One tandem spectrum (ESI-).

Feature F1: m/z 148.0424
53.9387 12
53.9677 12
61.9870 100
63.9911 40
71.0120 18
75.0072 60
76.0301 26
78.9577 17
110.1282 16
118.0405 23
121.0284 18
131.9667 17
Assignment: Best ion formula, uncertain: C5H8NO4-. What was isolated is the M+2 isotope of that ion. It comes off at 4.8 min. Energy setting: 35.

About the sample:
Organism or sample type: Mus musculus
Acquired on: Thermo Q Exactive Orbitrap
Study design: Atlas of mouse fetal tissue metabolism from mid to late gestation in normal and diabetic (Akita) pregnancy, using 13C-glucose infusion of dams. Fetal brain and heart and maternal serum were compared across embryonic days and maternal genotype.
Material: fetal heart
Health: diabetic pregnancy (hyperglycemic)
Treatment: 13C-glucose infusion of dam for 3 hours
Time: embryonic day 10
Genotype: Akita diabetic dam
Title: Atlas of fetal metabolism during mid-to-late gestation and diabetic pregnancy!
